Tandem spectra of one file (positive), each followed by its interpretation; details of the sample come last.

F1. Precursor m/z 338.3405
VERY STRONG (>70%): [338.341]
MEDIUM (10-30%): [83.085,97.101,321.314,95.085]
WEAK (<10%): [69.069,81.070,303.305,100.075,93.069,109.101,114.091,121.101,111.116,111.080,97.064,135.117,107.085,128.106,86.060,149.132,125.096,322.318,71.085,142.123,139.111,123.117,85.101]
Ion C22H44NO+, likely [M+H]+ of C22H43NO; structure open. Likely class: Fatty Acyls. RT 20.7 min.
Assigned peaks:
  69.069 C5H9+
  71.085 C5H11+
  81.070 C6H9+
  83.085 C6H11+
  85.101 C6H13+
  86.060 C4H8NO+
  93.069 C7H9+
  95.085 C7H11+
  97.064 C6H9O+
  97.101 C7H13+
  100.075 C5H10NO+
  107.085 C8H11+
  109.101 C8H13+
  111.080 C7H11O+
  111.116 C8H15+
  114.091 C6H12NO+
  121.101 C9H13+
  123.117 C9H15+
  125.096 C8H13O+
  128.106 C7H14NO+
  135.117 C10H15+
  139.111 C9H15O+
  142.123 C8H16NO+
  149.132 C11H17+
  303.305 C22H39+ (loss of H2O + NH3)
  321.314 C22H41O+ (loss of NH3)
  338.341 C22H44NO+ (precursor)

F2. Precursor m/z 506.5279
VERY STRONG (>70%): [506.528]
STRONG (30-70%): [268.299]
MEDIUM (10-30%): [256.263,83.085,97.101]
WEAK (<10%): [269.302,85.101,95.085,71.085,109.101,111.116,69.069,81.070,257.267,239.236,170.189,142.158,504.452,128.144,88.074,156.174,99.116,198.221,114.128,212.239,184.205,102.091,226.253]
Tentatively N-[(Z)-octadec-9-enyl]hexadecanamide, CCCCCCCCC=CCCCCCCCCNC(=O)CCCCCCCCCCCCCCC or a related isomer (C34H67NO, [M+H]+). Likely class: Fatty Acyls. RT 21.1 min.
Possible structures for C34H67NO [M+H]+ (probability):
  N-[(Z)-octadec-9-enyl]hexadecanamide, CCCCCCCCC=CCCCCCCCCNC(=O)CCCCCCCCCCCCCCC: 0.50
  other: 0.50
Assigned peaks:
  69.069 C5H9+
  71.085 C5H11+
  81.070 C6H9+
  83.085 C6H11+
  85.101 C6H13+
  95.085 C7H11+
  97.101 C7H13+
  109.101 C8H13+
  111.116 C8H15+
  239.236 C16H31O+
  256.263 C16H34NO+
  268.299 C18H38N+
  506.528 C34H68NO+ (precursor)

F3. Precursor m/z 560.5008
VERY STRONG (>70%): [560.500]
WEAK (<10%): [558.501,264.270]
Composition C34H67NNaO3+; not identified further. This ion alone may not settle the call. RT 21.3 min.

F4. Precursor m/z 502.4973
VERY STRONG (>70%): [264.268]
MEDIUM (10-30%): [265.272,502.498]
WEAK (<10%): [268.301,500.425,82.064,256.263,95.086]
Likely the lipid Cer 34:1;O2 (C34H67NO3, [M+H-2H2O]+). RT 21.3 min.
Assigned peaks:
  264.268 C18H34N+
  268.301 C18H38N+
  502.498 C34H64NO+ (precursor)

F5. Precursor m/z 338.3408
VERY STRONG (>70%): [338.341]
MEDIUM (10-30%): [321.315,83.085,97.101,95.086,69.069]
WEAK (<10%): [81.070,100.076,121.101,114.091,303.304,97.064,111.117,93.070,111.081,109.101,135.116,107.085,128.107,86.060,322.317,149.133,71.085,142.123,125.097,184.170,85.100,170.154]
Ion C22H44NO+, likely [M+H]+ of C22H43NO; structure open. RT 22.0 min.
Assigned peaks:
  69.069 C5H9+
  71.085 C5H11+
  81.070 C6H9+
  83.085 C6H11+
  85.100 C6H13+
  86.060 C4H8NO+
  93.070 C7H9+
  95.086 C7H11+
  97.064 C6H9O+
  97.101 C7H13+
  100.076 C5H10NO+
  107.085 C8H11+
  109.101 C8H13+
  111.081 C7H11O+
  111.117 C8H15+
  114.091 C6H12NO+
  121.101 C9H13+
  125.097 C8H13O+
  128.107 C7H14NO+
  135.116 C10H15+
  142.123 C8H16NO+
  149.133 C11H17+
  170.154 C10H20NO+
  184.170 C11H22NO+
  303.304 C22H39+ (loss of H2O + NH3)
  321.315 C22H41O+ (loss of NH3)
  338.341 C22H44NO+ (precursor)

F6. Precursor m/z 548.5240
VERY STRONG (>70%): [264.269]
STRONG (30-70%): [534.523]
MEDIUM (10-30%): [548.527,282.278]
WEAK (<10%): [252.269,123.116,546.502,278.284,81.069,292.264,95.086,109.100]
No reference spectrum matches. No confident formula. By mass alone: 123.116 C9H15+, 81.069 C6H9+. RT 22.1 min.

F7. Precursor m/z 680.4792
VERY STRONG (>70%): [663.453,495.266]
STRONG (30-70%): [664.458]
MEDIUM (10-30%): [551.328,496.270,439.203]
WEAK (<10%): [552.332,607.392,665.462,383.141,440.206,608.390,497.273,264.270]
[M+NH4]+ of C42H63O4P, probably Tris(2,4-di-tert-butylphenyl)phosphate, CC(C)(C)c1ccc(OP(=O)(Oc2ccc(C(C)(C)C)cc2C(C)(C)C)Oc2ccc(C(C)(C)C)cc2C(C)(C)C)c(C(C)(C)C)c1. RT 22.2 min.
Possible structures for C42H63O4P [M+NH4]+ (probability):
  Tris(2,4-di-tert-butylphenyl)phosphate, CC(C)(C)c1ccc(OP(=O)(Oc2ccc(C(C)(C)C)cc2C(C)(C)C)Oc2ccc(C(C)(C)C)cc2C(C)(C)C)c(C(C)(C)C)c1: 0.78
  other: 0.22
Assigned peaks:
  383.141 C22H24O4P+
  439.203 C26H32O4P+
  495.266 C30H40O4P+
  551.328 C34H48O4P+
  607.392 C38H56O4P+ (loss of C4H11N)
  663.453 C42H64O4P+ (loss of NH3)

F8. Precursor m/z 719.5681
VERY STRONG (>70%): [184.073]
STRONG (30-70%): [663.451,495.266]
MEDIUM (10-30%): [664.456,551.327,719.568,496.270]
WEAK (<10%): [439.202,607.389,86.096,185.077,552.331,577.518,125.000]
Ion C39H80N2O7P+, likely [M+H]+ of C39H79N2O7P; structure open. Much of the strong signal is not assigned to this ion. RT 22.4 min.

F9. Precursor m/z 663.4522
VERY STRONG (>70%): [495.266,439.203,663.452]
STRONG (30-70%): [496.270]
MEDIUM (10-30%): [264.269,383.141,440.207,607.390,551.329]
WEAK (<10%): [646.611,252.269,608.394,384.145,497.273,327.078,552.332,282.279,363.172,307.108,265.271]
[M+H]+ of C42H63O4P, probably Tris(2,4-di-tert-butylphenyl)phosphate, CC(C)(C)c1ccc(OP(=O)(Oc2ccc(C(C)(C)C)cc2C(C)(C)C)Oc2ccc(C(C)(C)C)cc2C(C)(C)C)c(C(C)(C)C)c1. Likely class: Organic phosphoric acids and derivatives. RT 22.4 min.
Possible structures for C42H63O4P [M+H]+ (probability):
  Tris(2,4-di-tert-butylphenyl)phosphate, CC(C)(C)c1ccc(OP(=O)(Oc2ccc(C(C)(C)C)cc2C(C)(C)C)Oc2ccc(C(C)(C)C)cc2C(C)(C)C)c(C(C)(C)C)c1: 0.82
  other: 0.18
Assigned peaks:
  327.078 C18H16O4P+
  383.141 C22H24O4P+
  439.203 C26H32O4P+
  495.266 C30H40O4P+
  551.329 C34H48O4P+
  607.390 C38H56O4P+ (loss of C4H8)
  663.452 C42H64O4P+ (precursor)

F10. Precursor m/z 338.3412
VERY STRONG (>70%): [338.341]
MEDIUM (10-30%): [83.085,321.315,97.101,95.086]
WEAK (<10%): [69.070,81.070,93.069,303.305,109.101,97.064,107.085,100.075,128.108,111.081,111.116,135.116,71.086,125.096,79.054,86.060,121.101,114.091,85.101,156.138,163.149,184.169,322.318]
Ion C22H44NO+, likely [M+H]+ of C22H43NO; structure open. Likely class: Fatty Acyls. RT 22.5 min.
Assigned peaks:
  69.070 C5H9+
  71.086 C5H11+
  79.054 C6H7+
  81.070 C6H9+
  83.085 C6H11+
  85.101 C6H13+
  86.060 C4H8NO+
  93.069 C7H9+
  95.086 C7H11+
  97.064 C6H9O+
  97.101 C7H13+
  100.075 C5H10NO+
  107.085 C8H11+
  109.101 C8H13+
  111.081 C7H11O+
  111.116 C8H15+
  114.091 C6H12NO+
  121.101 C9H13+
  125.096 C8H13O+
  128.108 C7H14NO+
  135.116 C10H15+
  156.138 C9H18NO+
  163.149 C12H19+
  184.169 C11H22NO+
  303.305 C22H39+ (loss of H2O + NH3)
  321.315 C22H41O+ (loss of NH3)
  338.341 C22H44NO+ (precursor)

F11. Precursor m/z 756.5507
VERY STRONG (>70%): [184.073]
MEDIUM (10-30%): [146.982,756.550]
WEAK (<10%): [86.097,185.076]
Ion C42H79NO8P+, likely [M+H]+ of C42H78NO8P; structure open. Likely class: Glycerophospholipids. RT 22.8 min.
Assigned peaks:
  86.097 C5H12N+
  184.073 C5H15NO4P+
  756.550 C42H79NO8P+ (precursor)

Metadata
Source given for the study: Burkholderia cenocepacia
Instrument: impact II
Study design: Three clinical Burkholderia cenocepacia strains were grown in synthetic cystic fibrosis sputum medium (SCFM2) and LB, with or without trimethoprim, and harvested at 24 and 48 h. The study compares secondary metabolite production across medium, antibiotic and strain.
Data set: Burkholderia trimethoprim SCFM2vsLB
